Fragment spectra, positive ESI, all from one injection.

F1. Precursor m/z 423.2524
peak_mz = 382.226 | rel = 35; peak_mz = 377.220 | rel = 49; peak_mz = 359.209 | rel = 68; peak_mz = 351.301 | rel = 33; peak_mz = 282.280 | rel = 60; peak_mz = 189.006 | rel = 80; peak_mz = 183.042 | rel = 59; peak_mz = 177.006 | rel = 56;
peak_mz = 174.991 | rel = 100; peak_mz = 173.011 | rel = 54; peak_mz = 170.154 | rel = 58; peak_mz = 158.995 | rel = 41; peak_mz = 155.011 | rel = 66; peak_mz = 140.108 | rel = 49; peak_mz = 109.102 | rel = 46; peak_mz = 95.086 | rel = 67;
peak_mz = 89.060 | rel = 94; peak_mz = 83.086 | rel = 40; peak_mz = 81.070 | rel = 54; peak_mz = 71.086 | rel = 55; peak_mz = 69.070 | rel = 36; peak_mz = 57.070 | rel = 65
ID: Small ions: 170.154 C10H20NO+, 140.108 C8H14NO+, 109.102 C8H13+, 95.086 C7H11+, 89.060 C4H9O2+, 83.086 C6H11+, 81.070 C6H9+, 71.086 C5H11+, 69.070 C5H9+, 57.070 C4H9+. Formula: undetermined. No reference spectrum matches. It comes off at 6.0 min.

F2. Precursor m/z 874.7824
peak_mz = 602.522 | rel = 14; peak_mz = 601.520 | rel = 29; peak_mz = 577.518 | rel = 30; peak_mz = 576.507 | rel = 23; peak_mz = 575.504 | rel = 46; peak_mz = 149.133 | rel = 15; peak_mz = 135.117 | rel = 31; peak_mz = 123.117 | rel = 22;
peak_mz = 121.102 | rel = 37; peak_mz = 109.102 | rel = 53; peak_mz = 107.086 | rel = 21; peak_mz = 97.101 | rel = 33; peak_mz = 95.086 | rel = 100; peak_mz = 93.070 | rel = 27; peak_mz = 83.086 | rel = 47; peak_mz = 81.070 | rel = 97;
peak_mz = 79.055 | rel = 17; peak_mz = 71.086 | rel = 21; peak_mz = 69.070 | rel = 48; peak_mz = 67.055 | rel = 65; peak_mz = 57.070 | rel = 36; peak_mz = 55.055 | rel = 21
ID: Small ions: 149.133 C11H17+, 135.117 C10H15+, 123.117 C9H15+, 121.102 C9H13+, 109.102 C8H13+, 107.086 C8H11+, 97.101 C7H13+, 95.086 C7H11+, 93.070 C7H9+, 83.086 C6H11+, 81.070 C6H9+, 79.055 C6H7+, 71.086 C5H11+, 69.070 C5H9+, 67.055 C5H7+, 57.070 C4H9+, 55.055 C4H7+. Formula: undetermined. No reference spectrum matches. It comes off at 6.6 min.

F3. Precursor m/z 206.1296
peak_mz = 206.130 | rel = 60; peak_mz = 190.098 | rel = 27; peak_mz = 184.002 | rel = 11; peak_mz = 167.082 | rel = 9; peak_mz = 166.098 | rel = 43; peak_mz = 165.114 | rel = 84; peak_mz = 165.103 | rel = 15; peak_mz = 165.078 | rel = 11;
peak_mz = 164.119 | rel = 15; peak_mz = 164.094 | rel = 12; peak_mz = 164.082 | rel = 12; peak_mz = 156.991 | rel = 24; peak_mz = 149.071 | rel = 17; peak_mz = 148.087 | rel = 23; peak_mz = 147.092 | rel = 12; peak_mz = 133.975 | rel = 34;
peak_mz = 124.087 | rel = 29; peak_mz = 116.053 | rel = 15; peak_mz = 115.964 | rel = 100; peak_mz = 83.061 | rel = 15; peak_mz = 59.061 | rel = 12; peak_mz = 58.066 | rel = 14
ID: Losses from the precursor: C2H2O to 164.119, C3H6 to 164.082. Small ions: 166.098 C8H12N3O+, 165.114 C8H13N4+, 164.119 C9H14N3+, 164.094 C7H10N5+, 148.087 C8H10N3+, 147.092 C9H11N2+, 124.087 C6H10N3+, 83.061 C4H7N2+, 59.061 C2H7N2+, 58.066 C3H8N+. Formula: undetermined. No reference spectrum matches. It comes off at 6.6 min.

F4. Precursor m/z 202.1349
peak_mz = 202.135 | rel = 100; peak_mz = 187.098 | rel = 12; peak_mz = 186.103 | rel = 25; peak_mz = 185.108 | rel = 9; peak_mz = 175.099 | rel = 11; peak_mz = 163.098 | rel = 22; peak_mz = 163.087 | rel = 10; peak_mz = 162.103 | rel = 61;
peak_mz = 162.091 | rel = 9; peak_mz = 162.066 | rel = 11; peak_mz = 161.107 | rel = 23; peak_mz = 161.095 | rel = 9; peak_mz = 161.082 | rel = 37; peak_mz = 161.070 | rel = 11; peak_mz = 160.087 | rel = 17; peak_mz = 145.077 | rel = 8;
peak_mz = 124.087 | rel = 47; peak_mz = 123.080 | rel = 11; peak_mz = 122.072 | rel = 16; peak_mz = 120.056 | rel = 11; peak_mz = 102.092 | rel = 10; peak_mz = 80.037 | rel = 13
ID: Ion formula probably C12H16N3+. It comes off at 6.8 min.
Peak formulas, by exact mass: 202.135 C12H16N3+ (precursor) | 186.103 C11H12N3+ (CH4 lost) | 185.108 C12H13N2+ (NH3 lost) | 162.103 C9H12N3+ (C3H4 lost) | 161.107 C10H13N2+ (C2H3N lost) | 161.095 C9H11N3+• | 160.087 C9H10N3+ (C3H6 lost) | 145.077 C9H9N2+ (C3H7N lost) | 124.087 C6H10N3+ (C6H6 lost) | 123.080 C6H9N3+• | 122.072 C6H8N3+ (C6H8 lost) | 120.056 C6H6N3+ (C6H10 lost) | 80.037 C4H4N2+•

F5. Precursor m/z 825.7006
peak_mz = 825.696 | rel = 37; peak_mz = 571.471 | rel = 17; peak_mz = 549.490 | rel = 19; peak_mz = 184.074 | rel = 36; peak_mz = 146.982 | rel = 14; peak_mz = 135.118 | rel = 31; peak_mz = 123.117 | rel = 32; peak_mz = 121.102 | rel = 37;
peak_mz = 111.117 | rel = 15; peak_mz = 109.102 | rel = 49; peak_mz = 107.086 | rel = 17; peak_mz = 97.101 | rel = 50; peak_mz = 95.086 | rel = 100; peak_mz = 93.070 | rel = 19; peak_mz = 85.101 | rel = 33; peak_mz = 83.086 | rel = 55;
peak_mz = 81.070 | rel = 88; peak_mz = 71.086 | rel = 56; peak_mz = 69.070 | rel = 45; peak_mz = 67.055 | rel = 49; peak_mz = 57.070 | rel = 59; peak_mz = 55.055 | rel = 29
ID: Small ions: 135.118 C10H15+, 123.117 C9H15+, 121.102 C9H13+, 111.117 C8H15+, 109.102 C8H13+, 107.086 C8H11+, 97.101 C7H13+, 95.086 C7H11+, 93.070 C7H9+, 85.101 C6H13+, 83.086 C6H11+, 81.070 C6H9+, 71.086 C5H11+, 69.070 C5H9+, 67.055 C5H7+, 57.070 C4H9+, 55.055 C4H7+. Formula: undetermined. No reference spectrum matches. It comes off at 7.3 min.

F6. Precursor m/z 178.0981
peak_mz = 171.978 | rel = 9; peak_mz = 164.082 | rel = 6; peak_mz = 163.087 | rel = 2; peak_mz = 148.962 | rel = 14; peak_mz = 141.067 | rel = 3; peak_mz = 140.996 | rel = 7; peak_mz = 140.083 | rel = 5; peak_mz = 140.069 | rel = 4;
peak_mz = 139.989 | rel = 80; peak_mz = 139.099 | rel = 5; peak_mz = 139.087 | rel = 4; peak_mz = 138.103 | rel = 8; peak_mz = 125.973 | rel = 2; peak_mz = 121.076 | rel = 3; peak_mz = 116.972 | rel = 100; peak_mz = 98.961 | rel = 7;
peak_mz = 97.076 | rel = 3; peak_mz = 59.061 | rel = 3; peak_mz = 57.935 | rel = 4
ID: Ion formula C9H12N3O+; adduct and structure open. May be an in-source fragment. Much of the strong signal is not assigned to this ion. It comes off at 7.3 min.

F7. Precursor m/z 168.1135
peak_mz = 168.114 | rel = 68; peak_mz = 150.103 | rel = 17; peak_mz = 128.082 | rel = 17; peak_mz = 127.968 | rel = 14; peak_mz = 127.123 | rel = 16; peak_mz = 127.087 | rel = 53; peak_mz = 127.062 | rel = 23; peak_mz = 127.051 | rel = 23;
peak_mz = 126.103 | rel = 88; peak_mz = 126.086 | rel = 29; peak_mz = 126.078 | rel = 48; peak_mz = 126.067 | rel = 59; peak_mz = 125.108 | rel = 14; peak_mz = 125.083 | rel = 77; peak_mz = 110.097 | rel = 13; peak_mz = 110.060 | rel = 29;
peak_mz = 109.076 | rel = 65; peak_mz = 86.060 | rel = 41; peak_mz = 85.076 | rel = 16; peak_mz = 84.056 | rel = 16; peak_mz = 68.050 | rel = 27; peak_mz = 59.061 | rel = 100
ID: Ion formula probably C8H14N3O+. It comes off at 7.6 min.
Peak formulas, by exact mass: 168.114 C8H14N3O+ (precursor) | 150.103 C8H12N3+ (H2O lost) | 128.082 C5H10N3O+ (C3H4 lost) | 127.087 C6H11N2O+ (C2H3N lost) | 126.103 C6H12N3+ (C2H2O lost) | 126.067 C5H8N3O+ (C3H6 lost) | 125.108 C7H13N2+ (HNCO lost) | 110.097 C7H12N+ (CH2N2O lost) | 110.060 C6H8NO+ (C2H6N2 lost) | 109.076 C6H9N2+ (C2H5NO lost) | 86.060 C4H8NO+ (C4H6N2 lost) | 85.076 C4H9N2+ (C4H5NO lost) | 84.056 C3H6N3+ (C5H8O lost) | 68.050 C4H6N+ | 59.061 C2H7N2+

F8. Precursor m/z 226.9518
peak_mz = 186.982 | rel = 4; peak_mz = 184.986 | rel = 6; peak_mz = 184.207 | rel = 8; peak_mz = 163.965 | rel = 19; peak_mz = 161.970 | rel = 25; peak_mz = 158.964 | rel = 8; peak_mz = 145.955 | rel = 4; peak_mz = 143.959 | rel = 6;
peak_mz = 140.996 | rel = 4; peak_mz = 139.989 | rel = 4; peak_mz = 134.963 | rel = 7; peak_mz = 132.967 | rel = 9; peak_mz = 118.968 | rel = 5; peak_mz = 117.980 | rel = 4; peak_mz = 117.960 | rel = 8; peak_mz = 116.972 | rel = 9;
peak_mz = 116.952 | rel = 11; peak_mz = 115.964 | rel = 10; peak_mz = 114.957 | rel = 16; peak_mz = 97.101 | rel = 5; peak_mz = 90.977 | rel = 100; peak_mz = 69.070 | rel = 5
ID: Reads as inorganic or metal-containing ion. It comes off at 7.7 min.

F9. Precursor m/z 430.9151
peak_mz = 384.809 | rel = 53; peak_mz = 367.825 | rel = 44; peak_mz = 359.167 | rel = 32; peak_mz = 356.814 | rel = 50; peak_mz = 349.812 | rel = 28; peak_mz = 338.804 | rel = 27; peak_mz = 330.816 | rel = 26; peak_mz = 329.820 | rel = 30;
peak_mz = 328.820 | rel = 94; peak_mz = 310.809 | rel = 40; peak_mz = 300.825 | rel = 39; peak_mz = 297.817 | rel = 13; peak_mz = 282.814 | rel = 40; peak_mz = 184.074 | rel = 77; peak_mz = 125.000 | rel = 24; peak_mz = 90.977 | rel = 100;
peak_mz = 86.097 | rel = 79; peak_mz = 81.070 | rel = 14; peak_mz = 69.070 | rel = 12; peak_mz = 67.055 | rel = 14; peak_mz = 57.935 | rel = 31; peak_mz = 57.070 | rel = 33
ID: Reads as inorganic or metal-containing ion. It comes off at 7.7 min.

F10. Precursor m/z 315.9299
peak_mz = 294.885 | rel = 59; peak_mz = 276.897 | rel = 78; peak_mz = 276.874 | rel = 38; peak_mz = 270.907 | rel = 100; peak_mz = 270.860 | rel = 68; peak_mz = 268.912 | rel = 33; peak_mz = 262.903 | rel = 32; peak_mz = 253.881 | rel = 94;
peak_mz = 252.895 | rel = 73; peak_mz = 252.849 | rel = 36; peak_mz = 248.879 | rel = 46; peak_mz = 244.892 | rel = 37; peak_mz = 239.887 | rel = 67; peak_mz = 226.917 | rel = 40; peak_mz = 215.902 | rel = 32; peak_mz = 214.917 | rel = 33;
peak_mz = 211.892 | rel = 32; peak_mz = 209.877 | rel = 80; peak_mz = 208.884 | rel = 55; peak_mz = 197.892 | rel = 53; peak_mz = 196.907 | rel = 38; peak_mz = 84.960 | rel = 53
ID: Reads as inorganic or metal-containing ion. It comes off at 7.8 min.

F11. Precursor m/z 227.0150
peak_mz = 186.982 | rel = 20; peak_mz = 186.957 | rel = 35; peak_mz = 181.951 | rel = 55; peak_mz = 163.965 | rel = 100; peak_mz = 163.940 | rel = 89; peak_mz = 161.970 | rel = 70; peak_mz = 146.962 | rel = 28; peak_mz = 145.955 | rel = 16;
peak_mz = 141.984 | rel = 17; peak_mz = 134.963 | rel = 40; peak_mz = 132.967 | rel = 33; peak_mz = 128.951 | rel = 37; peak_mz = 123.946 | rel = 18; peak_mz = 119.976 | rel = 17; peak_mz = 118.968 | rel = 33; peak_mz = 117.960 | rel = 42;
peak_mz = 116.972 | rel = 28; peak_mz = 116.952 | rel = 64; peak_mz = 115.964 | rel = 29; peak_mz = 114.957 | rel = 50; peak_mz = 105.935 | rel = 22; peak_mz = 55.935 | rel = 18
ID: Reads as inorganic or metal-containing ion. It comes off at 7.9 min.

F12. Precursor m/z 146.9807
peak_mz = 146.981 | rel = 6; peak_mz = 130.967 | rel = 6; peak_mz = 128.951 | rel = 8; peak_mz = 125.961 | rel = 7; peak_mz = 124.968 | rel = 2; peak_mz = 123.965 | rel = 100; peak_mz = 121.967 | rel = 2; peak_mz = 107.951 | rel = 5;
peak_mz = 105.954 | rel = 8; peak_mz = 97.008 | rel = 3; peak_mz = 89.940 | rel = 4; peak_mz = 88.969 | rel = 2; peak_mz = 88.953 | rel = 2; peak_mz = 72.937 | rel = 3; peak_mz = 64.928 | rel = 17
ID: Reads as inorganic or metal-containing ion. It comes off at 8.2 min.

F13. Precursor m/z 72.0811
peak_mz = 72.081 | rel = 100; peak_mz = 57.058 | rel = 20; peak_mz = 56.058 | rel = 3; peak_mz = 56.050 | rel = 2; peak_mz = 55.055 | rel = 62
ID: Ion formula probably C4H10N+. It comes off at 8.3 min.
Peak formulas, by exact mass: 72.081 C4H10N+ (precursor) | 55.055 C4H7+ (NH3 lost)

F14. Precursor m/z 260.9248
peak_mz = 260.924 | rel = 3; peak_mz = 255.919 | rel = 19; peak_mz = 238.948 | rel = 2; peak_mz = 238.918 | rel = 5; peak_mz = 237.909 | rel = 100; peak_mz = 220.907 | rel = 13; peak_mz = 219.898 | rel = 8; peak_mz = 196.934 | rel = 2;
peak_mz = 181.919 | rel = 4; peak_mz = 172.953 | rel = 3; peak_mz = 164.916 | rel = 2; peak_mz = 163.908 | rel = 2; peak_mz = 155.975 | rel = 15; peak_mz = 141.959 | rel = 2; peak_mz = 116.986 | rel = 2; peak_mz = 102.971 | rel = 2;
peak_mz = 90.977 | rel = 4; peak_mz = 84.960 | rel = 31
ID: Reads as inorganic or metal-containing ion. It comes off at 8.3 min.

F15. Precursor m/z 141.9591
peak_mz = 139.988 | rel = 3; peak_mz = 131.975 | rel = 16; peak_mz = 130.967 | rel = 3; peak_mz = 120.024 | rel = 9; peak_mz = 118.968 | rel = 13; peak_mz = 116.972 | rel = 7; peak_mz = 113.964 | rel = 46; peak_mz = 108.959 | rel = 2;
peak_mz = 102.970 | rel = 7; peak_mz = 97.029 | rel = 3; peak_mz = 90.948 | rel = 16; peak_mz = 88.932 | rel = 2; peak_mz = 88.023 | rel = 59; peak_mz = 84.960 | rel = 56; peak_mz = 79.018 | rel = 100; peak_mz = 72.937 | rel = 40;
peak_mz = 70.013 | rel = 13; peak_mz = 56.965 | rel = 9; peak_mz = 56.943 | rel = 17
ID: Reads as inorganic or metal-containing ion. It comes off at 8.4 min.

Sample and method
Organism or sample type: Mus musculus
Instrument: Q Exactive
Study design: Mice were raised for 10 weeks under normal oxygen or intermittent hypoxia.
Run details: material: pulmonary artery
Dataset: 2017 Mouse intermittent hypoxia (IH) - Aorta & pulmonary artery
